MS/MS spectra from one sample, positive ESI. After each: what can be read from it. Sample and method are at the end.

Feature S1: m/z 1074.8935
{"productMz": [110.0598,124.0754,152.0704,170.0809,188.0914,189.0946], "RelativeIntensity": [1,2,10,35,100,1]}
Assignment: Low-mass fragments fit 170.0809 C8H12NO3+, 152.0704 C8H10NO2+. No confident formula. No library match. Observed at 1494 s. Collision energy 27.5.

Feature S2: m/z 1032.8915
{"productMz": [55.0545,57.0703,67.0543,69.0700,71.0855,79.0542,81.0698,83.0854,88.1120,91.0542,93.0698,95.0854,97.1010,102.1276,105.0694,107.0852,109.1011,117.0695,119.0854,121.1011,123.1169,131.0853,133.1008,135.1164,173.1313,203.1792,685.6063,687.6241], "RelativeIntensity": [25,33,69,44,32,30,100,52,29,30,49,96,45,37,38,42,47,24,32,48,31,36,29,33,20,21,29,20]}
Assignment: Tentative composition C67H118NO6+. Confidence 0.89. Observed at 1493 s. Collision energy 27.5.
Fragment ions: 203.1792 = C15H23+ | 173.1313 = C13H17+ | 135.1164 = C10H15+ | 133.1008 = C10H13+ | 131.0853 = C10H11+ | 123.1169 = C9H15+ | 121.1011 = C9H13+ | 119.0854 = C9H11+ | 117.0695 = C9H9+ | 109.1011 = C8H13+ | 107.0852 = C8H11+ | 105.0694 = C8H9+ | 97.1010 = C7H13+ | 95.0854 = C7H11+ | 93.0698 = C7H9+ | 91.0542 = C7H7+ | 83.0854 = C6H11+ | 81.0698 = C6H9+ | 79.0542 = C6H7+ | 71.0855 = C5H11+ | 69.0700 = C5H9+ | 67.0543 = C5H7+ | 57.0703 = C4H9+ | 55.0545 = C4H7+

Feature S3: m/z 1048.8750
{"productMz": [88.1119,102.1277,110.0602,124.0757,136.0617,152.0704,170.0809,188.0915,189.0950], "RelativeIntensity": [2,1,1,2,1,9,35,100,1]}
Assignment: Low-mass fragments fit 170.0809 C8H12NO3+, 152.0704 C8H10NO2+. No confident formula. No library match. Observed at 1495 s. Collision energy 27.5.

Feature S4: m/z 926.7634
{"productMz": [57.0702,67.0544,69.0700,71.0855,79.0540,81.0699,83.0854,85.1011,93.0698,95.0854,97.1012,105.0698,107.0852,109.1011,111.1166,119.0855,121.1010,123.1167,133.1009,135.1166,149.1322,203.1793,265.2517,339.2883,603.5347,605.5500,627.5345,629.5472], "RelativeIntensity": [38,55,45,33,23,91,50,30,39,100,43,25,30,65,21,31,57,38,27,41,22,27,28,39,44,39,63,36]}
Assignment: Low-mass fragments fit 149.1322 C11H17+, 135.1166 C10H15+, 133.1009 C10H13+, 123.1167 C9H15+, 121.1010 C9H13+, 119.0855 C9H11+, 111.1166 C8H15+, 109.1011 C8H13+, 107.0852 C8H11+, 105.0698 C8H9+, 97.1012 C7H13+, 95.0854 C7H11+, 93.0698 C7H9+, 85.1011 C6H13+, 83.0854 C6H11+, 81.0699 C6H9+, 79.0540 C6H7+, 71.0855 C5H11+, 69.0700 C5H9+, 67.0544 C5H7+, 57.0702 C4H9+. No confident formula. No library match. The spectrum may be mixed. Observed at 1494 s. Collision energy 27.5.

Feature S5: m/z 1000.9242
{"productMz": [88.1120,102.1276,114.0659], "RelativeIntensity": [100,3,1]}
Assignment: Tentative composition C64H122NO6+. A better scan would help confirm this. Confidence 0.82. Observed at 1494 s. Collision energy 27.5.

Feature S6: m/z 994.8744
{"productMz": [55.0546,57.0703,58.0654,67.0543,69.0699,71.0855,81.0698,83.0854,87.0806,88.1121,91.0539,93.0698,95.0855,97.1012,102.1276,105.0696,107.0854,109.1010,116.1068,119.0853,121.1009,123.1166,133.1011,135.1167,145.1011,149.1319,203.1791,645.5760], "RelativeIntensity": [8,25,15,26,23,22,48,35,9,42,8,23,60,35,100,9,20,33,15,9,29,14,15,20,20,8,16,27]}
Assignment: Tentative composition C62H117NNaO6+. Another ion of the same compound would help confirm this. Confidence 0.69. Observed at 1495 s. Collision energy 27.5.
Fragment ions: 645.5760 = C40H78NaO4+ | 203.1791 = C15H23+ | 149.1319 = C11H17+ | 145.1011 = C11H13+ | 135.1167 = C10H15+ | 133.1011 = C10H13+ | 123.1166 = C9H15+ | 121.1009 = C9H13+ | 119.0853 = C9H11+ | 116.1068 = C6H14NO+ | 109.1010 = C8H13+ | 107.0854 = C8H11+ | 105.0696 = C8H9+ | 102.1276 = C6H16N+ | 97.1012 = C7H13+ | 95.0855 = C7H11+ | 93.0698 = C7H9+ | 91.0539 = C7H7+ | 88.1121 = C5H14N+ | 87.0806 = C5H11O+ | 83.0854 = C6H11+ | 81.0698 = C6H9+ | 71.0855 = C5H11+ | 69.0699 = C5H9+ | 67.0543 = C5H7+ | 58.0654 = C3H8N+ | 57.0703 = C4H9+ | 55.0546 = C4H7+

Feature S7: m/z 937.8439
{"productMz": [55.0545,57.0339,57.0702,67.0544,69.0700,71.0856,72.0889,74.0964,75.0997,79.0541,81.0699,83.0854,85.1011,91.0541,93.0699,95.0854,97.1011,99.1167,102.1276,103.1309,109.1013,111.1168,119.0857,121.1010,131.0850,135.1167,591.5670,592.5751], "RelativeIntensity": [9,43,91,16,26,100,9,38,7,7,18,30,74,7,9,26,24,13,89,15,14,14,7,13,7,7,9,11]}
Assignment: Low-mass fragments fit 135.1167 C10H15+, 131.0850 C10H11+, 121.1010 C9H13+, 119.0857 C9H11+, 111.1168 C8H15+, 109.1013 C8H13+, 102.1276 C6H16N+, 99.1167 C7H15+, 97.1011 C7H13+, 95.0854 C7H11+, 93.0699 C7H9+, 91.0541 C7H7+, 85.1011 C6H13+, 83.0854 C6H11+, 81.0699 C6H9+, 79.0541 C6H7+, 74.0964 C4H12N+, 71.0856 C5H11+, 69.0700 C5H9+, 67.0544 C5H7+, 57.0702 C4H9+, 57.0339 C3H5O+, 55.0545 C4H7+. No confident formula. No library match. Observed at 1492 s. Collision energy 27.5.

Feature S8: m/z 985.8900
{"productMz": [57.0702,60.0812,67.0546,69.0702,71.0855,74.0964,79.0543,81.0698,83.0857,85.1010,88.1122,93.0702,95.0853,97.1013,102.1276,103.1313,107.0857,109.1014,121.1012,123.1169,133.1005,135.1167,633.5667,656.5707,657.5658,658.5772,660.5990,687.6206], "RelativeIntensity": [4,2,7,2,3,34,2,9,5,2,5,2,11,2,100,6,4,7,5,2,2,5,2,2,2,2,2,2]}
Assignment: Tentative composition C62H117N2O6+. Another ion of the same compound would help confirm this. Confidence 0.72. Observed at 1495 s. Collision energy 27.5.
Fragment ions: 135.1167 = C10H15+ | 121.1012 = C9H13+ | 109.1014 = C8H13+ | 107.0857 = C8H11+ | 102.1276 = C6H16N+ | 95.0853 = C7H11+ | 88.1122 = C5H14N+ | 83.0857 = C6H11+ | 81.0698 = C6H9+ | 74.0964 = C4H12N+ | 67.0546 = C5H7+ | 57.0702 = C4H9+

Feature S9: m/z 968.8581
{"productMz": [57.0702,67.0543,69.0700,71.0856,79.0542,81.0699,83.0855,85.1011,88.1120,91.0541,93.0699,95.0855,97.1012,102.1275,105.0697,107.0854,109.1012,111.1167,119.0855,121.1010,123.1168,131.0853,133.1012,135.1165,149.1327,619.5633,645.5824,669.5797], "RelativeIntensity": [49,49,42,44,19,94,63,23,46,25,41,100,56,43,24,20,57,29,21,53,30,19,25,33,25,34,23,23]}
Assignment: Tentative composition C60H115NNaO6+. Another ion of the same compound would help confirm this. Confidence 0.72. Observed at 1493 s. Collision energy 27.5.
Fragment ions: 669.5797 = C42H78NaO4+ | 645.5824 = C42H77O4+ | 149.1327 = C11H17+ | 135.1165 = C10H15+ | 133.1012 = C10H13+ | 131.0853 = C10H11+ | 123.1168 = C9H15+ | 121.1010 = C9H13+ | 119.0855 = C9H11+ | 111.1167 = C8H15+ | 109.1012 = C8H13+ | 107.0854 = C8H11+ | 105.0697 = C8H9+ | 102.1275 = C6H16N+ | 97.1012 = C7H13+ | 95.0855 = C7H11+ | 93.0699 = C7H9+ | 91.0541 = C7H7+ | 88.1120 = C5H14N+ | 85.1011 = C6H13+ | 83.0855 = C6H11+ | 81.0699 = C6H9+ | 79.0542 = C6H7+ | 71.0856 = C5H11+ | 69.0700 = C5H9+ | 67.0543 = C5H7+ | 57.0702 = C4H9+

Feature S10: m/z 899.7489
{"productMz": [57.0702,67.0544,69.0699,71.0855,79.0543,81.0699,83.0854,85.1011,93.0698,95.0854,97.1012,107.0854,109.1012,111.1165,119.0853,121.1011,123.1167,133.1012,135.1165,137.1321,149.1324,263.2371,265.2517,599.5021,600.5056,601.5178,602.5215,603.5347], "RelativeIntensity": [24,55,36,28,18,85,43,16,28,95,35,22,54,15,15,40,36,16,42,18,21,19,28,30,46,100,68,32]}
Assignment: Tentative composition C55H104KO6+. Observed at 1494 s. Collision energy 27.5.
Fragment ions: 603.5347 = C39H71O4+ | 601.5178 = C39H69O4+ | 265.2517 = C18H33O+ | 263.2371 = C18H31O+ | 149.1324 = C11H17+ | 137.1321 = C10H17+ | 135.1165 = C10H15+ | 133.1012 = C10H13+ | 123.1167 = C9H15+ | 121.1011 = C9H13+ | 119.0853 = C9H11+ | 111.1165 = C8H15+ | 109.1012 = C8H13+ | 107.0854 = C8H11+ | 97.1012 = C7H13+ | 95.0854 = C7H11+ | 93.0698 = C7H9+ | 85.1011 = C6H13+ | 83.0854 = C6H11+ | 81.0699 = C6H9+ | 79.0543 = C6H7+ | 71.0855 = C5H11+ | 69.0699 = C5H9+ | 67.0544 = C5H7+ | 57.0702 = C4H9+

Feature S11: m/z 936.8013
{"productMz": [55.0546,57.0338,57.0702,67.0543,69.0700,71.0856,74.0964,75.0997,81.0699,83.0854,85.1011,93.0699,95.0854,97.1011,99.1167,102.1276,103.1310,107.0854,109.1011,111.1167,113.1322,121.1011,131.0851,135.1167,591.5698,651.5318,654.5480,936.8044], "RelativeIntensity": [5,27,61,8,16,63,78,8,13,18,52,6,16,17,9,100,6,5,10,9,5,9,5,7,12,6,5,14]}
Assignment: Low-mass fragments fit 135.1167 C10H15+, 121.1011 C9H13+, 111.1167 C8H15+, 109.1011 C8H13+, 102.1276 C6H16N+, 99.1167 C7H15+, 97.1011 C7H13+, 95.0854 C7H11+, 93.0699 C7H9+, 85.1011 C6H13+, 83.0854 C6H11+, 81.0699 C6H9+, 74.0964 C4H12N+, 71.0856 C5H11+, 69.0700 C5H9+, 67.0543 C5H7+, 57.0702 C4H9+, 57.0338 C3H5O+. No confident formula. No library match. The spectrum may be mixed. Observed at 1494 s. Collision energy 27.5.

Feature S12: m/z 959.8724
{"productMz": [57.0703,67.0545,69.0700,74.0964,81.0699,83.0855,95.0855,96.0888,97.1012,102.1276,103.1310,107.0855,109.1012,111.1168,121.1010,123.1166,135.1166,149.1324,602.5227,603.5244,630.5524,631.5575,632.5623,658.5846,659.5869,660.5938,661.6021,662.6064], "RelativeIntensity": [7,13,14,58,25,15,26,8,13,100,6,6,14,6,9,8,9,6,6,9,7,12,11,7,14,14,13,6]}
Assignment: Tentative composition C60H115N2O6+. Another ion of the same compound would help confirm this. Confidence 0.79. Observed at 1492 s. Collision energy 27.5.
Fragment ions: 660.5938 = C42H78NO4+ | 632.5623 = C40H74NO4+ | 149.1324 = C11H17+ | 135.1166 = C10H15+ | 123.1166 = C9H15+ | 121.1010 = C9H13+ | 111.1168 = C8H15+ | 109.1012 = C8H13+ | 107.0855 = C8H11+ | 102.1276 = C6H16N+ | 97.1012 = C7H13+ | 95.0855 = C7H11+ | 83.0855 = C6H11+ | 81.0699 = C6H9+ | 74.0964 = C4H12N+ | 69.0700 = C5H9+ | 67.0545 = C5H7+ | 57.0703 = C4H9+

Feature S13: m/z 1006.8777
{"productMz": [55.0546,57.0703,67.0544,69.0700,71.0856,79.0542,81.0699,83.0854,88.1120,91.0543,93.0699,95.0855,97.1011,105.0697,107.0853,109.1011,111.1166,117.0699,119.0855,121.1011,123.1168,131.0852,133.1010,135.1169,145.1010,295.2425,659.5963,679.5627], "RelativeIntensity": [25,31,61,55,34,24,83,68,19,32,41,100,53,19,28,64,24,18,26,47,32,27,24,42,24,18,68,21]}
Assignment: Composition C65H116NO6+; not identified further. A better scan would help confirm this. Confidence 0.97. Observed at 1492 s. Collision energy 27.5.
Fragment ions: 679.5627 = C45H75O4+ | 659.5963 = C43H79O4+ | 295.2425 = C22H31+ | 145.1010 = C11H13+ | 135.1169 = C10H15+ | 133.1010 = C10H13+ | 131.0852 = C10H11+ | 123.1168 = C9H15+ | 121.1011 = C9H13+ | 119.0855 = C9H11+ | 117.0699 = C9H9+ | 111.1166 = C8H15+ | 109.1011 = C8H13+ | 107.0853 = C8H11+ | 105.0697 = C8H9+ | 97.1011 = C7H13+ | 95.0855 = C7H11+ | 93.0699 = C7H9+ | 91.0543 = C7H7+ | 83.0854 = C6H11+ | 81.0699 = C6H9+ | 79.0542 = C6H7+ | 71.0856 = C5H11+ | 69.0700 = C5H9+ | 67.0544 = C5H7+ | 57.0703 = C4H9+ | 55.0546 = C4H7+

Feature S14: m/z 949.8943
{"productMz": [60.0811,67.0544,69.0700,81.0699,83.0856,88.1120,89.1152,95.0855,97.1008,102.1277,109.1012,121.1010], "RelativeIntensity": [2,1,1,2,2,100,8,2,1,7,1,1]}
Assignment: Tentative composition C60H118NO6+. The selected precursor is its M+1 isotope peak. Confidence 0.76. Observed at 1491 s. Collision energy 27.5.

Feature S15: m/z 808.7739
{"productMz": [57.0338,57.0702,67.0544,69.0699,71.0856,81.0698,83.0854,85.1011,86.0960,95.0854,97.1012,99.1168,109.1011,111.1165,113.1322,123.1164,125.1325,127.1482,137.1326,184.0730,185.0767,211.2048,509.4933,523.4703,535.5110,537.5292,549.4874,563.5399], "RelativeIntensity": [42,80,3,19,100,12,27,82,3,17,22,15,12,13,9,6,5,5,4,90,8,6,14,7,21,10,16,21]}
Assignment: Low-mass fragments fit 127.1482 C9H19+, 123.1164 C9H15+, 113.1322 C8H17+, 111.1165 C8H15+, 109.1011 C8H13+, 99.1168 C7H15+, 97.1012 C7H13+, 95.0854 C7H11+, 85.1011 C6H13+, 83.0854 C6H11+, 81.0698 C6H9+, 71.0856 C5H11+, 69.0699 C5H9+, 57.0702 C4H9+, 57.0338 C3H5O+. No confident formula. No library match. Observed at 1491 s. Collision energy 27.5.

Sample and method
MS platform: Thermo Q Exactive Orbitrap
Run type: pooled QC
Method: positive mode
Run details: material: Heart; treatment: Control Diet; sample source: Heart
Study: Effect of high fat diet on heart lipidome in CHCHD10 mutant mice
